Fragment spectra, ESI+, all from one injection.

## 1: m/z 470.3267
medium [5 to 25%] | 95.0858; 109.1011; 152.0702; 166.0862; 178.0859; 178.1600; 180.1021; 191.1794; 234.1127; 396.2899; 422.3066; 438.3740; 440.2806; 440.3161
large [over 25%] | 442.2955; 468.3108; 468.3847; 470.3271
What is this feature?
Neutral losses: C2H4 to 442.2955, CH2O to 440.3161. By mass alone: 109.1011 C8H13+, 95.0858 C7H11+. Elutes at 10.0 min.

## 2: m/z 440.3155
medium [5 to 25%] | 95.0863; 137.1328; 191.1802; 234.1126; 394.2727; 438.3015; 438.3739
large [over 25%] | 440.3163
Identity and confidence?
C28H42NO3+; most likely C28H41NO3 as [M+H]+. No structure assigned. Elutes at 10.0 min.

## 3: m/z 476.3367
small [up to 5%] | 149.1315 [C11H17+]
medium [5 to 25%] | 95.0856 [C7H11+]; 109.1013 [C8H13+]; 123.1169 [C9H15+]; 137.1321 [C10H17+]; 191.1799; 365.2475 [C25H33O2+]; 383.2580 [C25H35O3+ loss of C3H11NO2]; 396.2894 [C26H38NO2+ loss of C2H8O3]; 408.2897 [C27H38NO2+ loss of CH8O3]; 426.3013 [C27H40NO3+ loss of CH6O2]; 438.2643; 439.2677; 443.2995; 473.3089; 474.3165
large [over 25%] | 442.2949 [C27H40NO4+ loss of CH6O]; 476.3372 [C28H46NO5+ (precursor)]
Best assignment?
Tentative composition C28H46NO5+. (p = 0.80). Elutes at 10.1 min.

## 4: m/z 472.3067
medium [5 to 25%] | 95.0851 [C7H11+]; 109.1009 [C8H13+]; 123.1168 [C9H15+]; 135.1165 [C10H15+]; 137.1320 [C10H17+]; 152.0703 [C8H10NO2+]; 178.0859 [C10H12NO2+]; 180.1019 [C10H14NO2+]; 191.1792; 234.1125 [C13H16NO3+]; 394.2744 [C26H36NO2+ loss of C2H6O3]; 396.2904 [C26H38NO2+ loss of C2H4O3]; 438.2632 [C27H36NO4+ loss of CH6O]; 440.2793 [C27H38NO4+ loss of CH4O]; 440.3160
large [over 25%] | 442.2954 [C27H40NO4+ loss of CH2O]; 470.3264; 472.3057 [C28H42NO5+ (precursor)]
Identity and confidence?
C28H42NO5+; most likely C28H41NO5 as [M+H]+. No structure assigned. (p = 0.71). Elutes at 10.1 min.

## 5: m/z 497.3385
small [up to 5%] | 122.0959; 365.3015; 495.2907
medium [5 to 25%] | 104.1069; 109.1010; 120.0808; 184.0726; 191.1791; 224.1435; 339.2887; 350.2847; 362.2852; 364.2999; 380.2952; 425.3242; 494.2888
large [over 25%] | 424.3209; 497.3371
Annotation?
By mass alone: 122.0959 C8H12N+, 120.0808 C8H10N+, 109.1010 C8H13+, 104.1069 C5H14NO+. Elutes at 10.1 min.

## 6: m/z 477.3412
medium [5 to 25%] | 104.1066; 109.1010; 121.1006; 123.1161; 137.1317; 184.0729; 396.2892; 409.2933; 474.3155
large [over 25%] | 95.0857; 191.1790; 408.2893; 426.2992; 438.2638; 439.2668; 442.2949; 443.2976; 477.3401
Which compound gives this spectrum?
Tentative composition C28H46NO5+. The selected precursor is its M+1 isotope peak. (p = 0.68). Elutes at 10.1 min.

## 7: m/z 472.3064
small [up to 5%] | 254.1172 [C16H16NO2+]
medium [5 to 25%] | 95.0854 [C7H11+]; 109.1010 [C8H13+]; 135.1163 [C10H15+]; 137.1322 [C10H17+]; 178.0857 [C10H12NO2+]; 180.1015 [C10H14NO2+]; 191.1791; 234.1121 [C13H16NO3+]; 394.2740 [C26H36NO2+ loss of C2H6O3]; 426.3007 [C27H40NO3+ loss of CH2O2]; 439.2686; 440.2791 [C27H38NO4+ loss of CH4O]; 440.3145; 442.2944 [C27H40NO4+ loss of CH2O]
large [over 25%] | 438.2635 [C27H36NO4+ loss of CH6O]; 470.3263; 472.3053 [C28H42NO5+ (precursor)]
Annotation?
C28H42NO5+; most likely C28H41NO5 as [M+H]+. No structure assigned. (p = 0.71). Elutes at 10.1 min.

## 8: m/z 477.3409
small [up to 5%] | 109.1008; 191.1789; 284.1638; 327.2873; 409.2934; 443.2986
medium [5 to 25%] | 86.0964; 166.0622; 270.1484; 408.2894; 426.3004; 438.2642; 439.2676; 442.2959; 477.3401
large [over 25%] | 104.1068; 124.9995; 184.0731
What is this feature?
By mass alone: 104.1068 C5H14NO+, 86.0964 C5H12N+. Elutes at 10.2 min.

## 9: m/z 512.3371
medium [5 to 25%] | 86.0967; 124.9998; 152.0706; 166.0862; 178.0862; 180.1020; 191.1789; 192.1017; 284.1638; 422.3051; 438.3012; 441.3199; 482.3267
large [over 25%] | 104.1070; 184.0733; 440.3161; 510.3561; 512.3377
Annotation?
Neutral losses: CH2O to 482.3267. By mass alone: 152.0706 C8H10NO2+, 104.1070 C5H14NO+, 86.0967 C5H12N+. Elutes at 10.2 min.

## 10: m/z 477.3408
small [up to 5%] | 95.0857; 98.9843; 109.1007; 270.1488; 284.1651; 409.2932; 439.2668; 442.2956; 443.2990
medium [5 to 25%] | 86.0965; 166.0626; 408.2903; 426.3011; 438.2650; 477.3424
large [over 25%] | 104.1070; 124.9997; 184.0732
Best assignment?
By mass alone: 104.1070 C5H14NO+, 86.0965 C5H12N+. Elutes at 10.2 min.

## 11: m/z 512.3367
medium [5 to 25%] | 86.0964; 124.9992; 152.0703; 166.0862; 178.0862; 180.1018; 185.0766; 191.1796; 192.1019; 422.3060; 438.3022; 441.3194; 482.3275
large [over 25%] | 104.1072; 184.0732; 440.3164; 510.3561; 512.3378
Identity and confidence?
Neutral losses: CH2O to 482.3275. By mass alone: 152.0703 C8H10NO2+, 104.1072 C5H14NO+, 86.0964 C5H12N+. Elutes at 10.2 min.

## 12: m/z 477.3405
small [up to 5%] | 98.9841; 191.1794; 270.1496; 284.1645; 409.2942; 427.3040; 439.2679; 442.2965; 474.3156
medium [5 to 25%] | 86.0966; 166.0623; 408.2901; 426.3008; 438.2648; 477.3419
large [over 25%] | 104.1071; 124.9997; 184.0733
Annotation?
By mass alone: 104.1071 C5H14NO+, 86.0966 C5H12N+. Elutes at 10.2 min.

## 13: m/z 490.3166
medium [5 to 25%] | 95.0856 [C7H11+]; 109.1012 [C8H13+]; 123.1171 [C9H15+]; 137.1324 [C10H17+]; 191.1793; 210.0759 [C10H12NO4+]; 284.1282; 298.1439; 394.2751 [C26H36NO2+ loss of C2H8O4]; 423.2720; 441.2841; 455.2981; 456.3096; 472.3046 [C28H42NO5+ loss of H2O]
large [over 25%] | 422.2690 [C27H36NO3+ loss of CH8O3]; 440.2794 [C27H38NO4+ loss of CH6O2]; 454.2951 [C28H40NO4+ loss of 2 H2O]; 490.3159 [C28H44NO6+ (precursor)]
What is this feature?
C28H44NO6+; most likely C28H43NO6 as [M+H]+. No structure assigned. (p = 0.83). Elutes at 10.3 min.

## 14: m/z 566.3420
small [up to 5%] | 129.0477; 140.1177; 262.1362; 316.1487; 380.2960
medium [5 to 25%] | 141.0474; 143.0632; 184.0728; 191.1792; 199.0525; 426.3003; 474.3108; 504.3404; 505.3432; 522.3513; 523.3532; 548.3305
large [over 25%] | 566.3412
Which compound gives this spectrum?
Neutral losses: H2O to 548.3305, CO2 to 522.3513. By mass alone: 140.1177 C7H14N3+. Elutes at 10.3 min.

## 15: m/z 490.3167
medium [5 to 25%] | 95.0854 [C7H11+]; 109.1010 [C8H13+]; 137.1326 [C10H17+]; 145.0645 [C10H9O+]; 191.1791; 210.0757 [C10H12NO4+]; 284.1281; 298.1442; 376.2637 [C26H34NO+]; 394.2740 [C26H36NO2+ loss of C2H8O4]; 423.2728; 441.2830; 455.2978; 472.3059 [C28H42NO5+ loss of H2O]
large [over 25%] | 422.2688 [C27H36NO3+ loss of CH8O3]; 440.2794 [C27H38NO4+ loss of CH6O2]; 454.2949 [C28H40NO4+ loss of 2 H2O]; 490.3160 [C28H44NO6+ (precursor)]
What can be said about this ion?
C28H44NO6+; most likely C28H43NO6 as [M+H]+. No structure assigned. (p = 0.84). Elutes at 10.3 min.

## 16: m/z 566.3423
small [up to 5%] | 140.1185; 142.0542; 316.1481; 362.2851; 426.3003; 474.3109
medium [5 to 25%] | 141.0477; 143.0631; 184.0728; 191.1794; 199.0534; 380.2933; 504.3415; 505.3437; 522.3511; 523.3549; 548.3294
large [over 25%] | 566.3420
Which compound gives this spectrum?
Neutral losses: H2O to 548.3294, CO2 to 522.3511. Elutes at 10.3 min.

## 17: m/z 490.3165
medium [5 to 25%] | 95.0855 [C7H11+]; 109.1012 [C8H13+]; 145.0648 [C10H9O+]; 191.1794; 210.0758 [C10H12NO4+]; 255.2108 [C19H27+]; 284.1278; 298.1440; 376.2639 [C26H34NO+]; 394.2741 [C26H36NO2+ loss of C2H8O4]; 412.2843 [C26H38NO3+ loss of C2H6O3]; 441.2831; 454.2958 [C28H40NO4+ loss of 2 H2O]; 472.3057 [C28H42NO5+ loss of H2O]
large [over 25%] | 422.2690 [C27H36NO3+ loss of CH8O3]; 423.2722; 440.2798 [C27H38NO4+ loss of CH6O2]; 490.3165 [C28H44NO6+ (precursor)]
Annotation?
C28H44NO6+; most likely C28H43NO6 as [M+H]+. No structure assigned. (p = 0.83). Elutes at 10.3 min.

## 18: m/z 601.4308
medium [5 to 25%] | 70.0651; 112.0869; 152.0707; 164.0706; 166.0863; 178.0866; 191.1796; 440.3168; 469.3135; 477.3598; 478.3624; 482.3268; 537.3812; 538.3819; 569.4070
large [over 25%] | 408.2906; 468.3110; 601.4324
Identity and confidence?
By mass alone: 152.0707 C8H10NO2+, 70.0651 C4H8N+. Elutes at 10.4 min.

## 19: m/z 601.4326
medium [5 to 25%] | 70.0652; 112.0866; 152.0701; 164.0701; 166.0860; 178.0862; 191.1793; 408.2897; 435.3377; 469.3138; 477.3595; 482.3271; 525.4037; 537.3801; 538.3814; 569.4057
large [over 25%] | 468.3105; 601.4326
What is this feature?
Neutral losses: CH4O to 569.4057. By mass alone: 70.0652 C4H8N+. Elutes at 10.4 min.

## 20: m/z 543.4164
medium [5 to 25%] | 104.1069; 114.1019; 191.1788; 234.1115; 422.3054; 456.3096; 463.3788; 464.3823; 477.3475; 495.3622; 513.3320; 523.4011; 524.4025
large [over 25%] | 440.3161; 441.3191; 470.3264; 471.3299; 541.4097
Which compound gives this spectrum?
By mass alone: 114.1019 C5H12N3+, 104.1069 C5H14NO+. Elutes at 10.4 min.

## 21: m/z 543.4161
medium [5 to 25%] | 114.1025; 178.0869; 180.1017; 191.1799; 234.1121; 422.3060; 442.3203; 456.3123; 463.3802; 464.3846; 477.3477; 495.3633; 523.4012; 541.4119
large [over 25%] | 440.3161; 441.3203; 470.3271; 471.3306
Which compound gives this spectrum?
Tentative formulas, best first: C33H55N2O4+ (score 0.18, explains 68%). Elutes at 10.4 min.

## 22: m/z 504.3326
medium [5 to 25%] | 95.0854 [C7H11+]; 137.1320 [C10H17+]; 191.1793; 218.0814 [C12H12NO3+]; 394.2740 [C26H36NO2+]; 408.2887 [C27H38NO2+ loss of C2H8O4]; 425.2882; 441.2834; 442.2946 [C27H40NO4+ loss of C2H6O2]; 455.2986; 472.3056 [C28H42NO5+ loss of CH4O]; 484.3064; 501.3197; 502.3189
large [over 25%] | 424.2846 [C27H38NO3+ loss of C2H8O3]; 440.2795 [C27H38NO4+ loss of C2H8O2]; 454.2953 [C28H40NO4+ loss of CH6O2]; 504.3317 [C29H46NO6+ (precursor)]
Which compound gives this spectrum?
C29H46NO6+; most likely C29H45NO6 as [M+H]+. No structure assigned. This scan alone may not settle the call. (p = 0.91). Elutes at 10.6 min.

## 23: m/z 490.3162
medium [5 to 25%] | 95.0853 [C7H11+]; 109.1011 [C8H13+]; 123.1165 [C9H15+]; 137.1323 [C10H17+]; 191.1791; 284.1278; 298.1437; 337.2525 [C24H33O+]; 365.2472 [C25H33O2+]; 383.2582 [C25H35O3+]; 415.2840 [C26H39O4+ loss of C2H5NO2]; 423.2718; 440.2791 [C27H38NO4+ loss of CH6O2]; 441.2830; 458.2897 [C27H40NO5+ loss of CH4O]; 472.3058 [C28H42NO5+ loss of H2O]
large [over 25%] | 422.2687 [C27H36NO3+ loss of CH8O3]; 490.3160 [C28H44NO6+ (precursor)]
Which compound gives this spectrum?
C28H44NO6+; most likely C28H43NO6 as [M+H]+. No structure assigned. (p = 0.80). Elutes at 10.7 min.

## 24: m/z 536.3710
small [up to 5%] | 86.0962 [C5H12N+]; 424.3198
medium [5 to 25%] | 124.9995 [C2H6O4P+]; 185.0763
large [over 25%] | 184.0729 [C5H15NO4P+]; 536.3708 [C27H55NO7P+ (precursor)]
Best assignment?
C27H55NO7P+; most likely C27H54NO7P as [M+H]+. No structure assigned. (p = 0.96). Elutes at 10.7 min.

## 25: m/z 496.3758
small [up to 5%] | 105.1105; 140.1191; 185.0755; 327.2893 [C20H39O3+]; 424.3219
medium [5 to 25%] | 86.0963 [C5H12N+]; 124.9997 [C2H6O4P+]; 166.0629 [C5H13NO3P+]
large [over 25%] | 104.1067 [C5H14NO+]; 184.0729 [C5H15NO4P+]; 496.3759 [C25H55NO6P+ (precursor)]
Identity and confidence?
Probably LPC O-17:0, C25H54NO6P, as [M+H]+. (p = 0.79). Elutes at 10.8 min.

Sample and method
Source: Hyrtios (sponge)
Study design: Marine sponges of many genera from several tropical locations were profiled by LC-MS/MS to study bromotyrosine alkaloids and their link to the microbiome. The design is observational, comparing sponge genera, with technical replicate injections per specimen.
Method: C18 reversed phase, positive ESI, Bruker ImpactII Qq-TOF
Material: frozen sponge tissue
Extract: dichloromethane-methanol (1:1)
Setting: Solomon Islands
Project: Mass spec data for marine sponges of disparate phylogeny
Keywords: Marine sponge, Natural products
Repository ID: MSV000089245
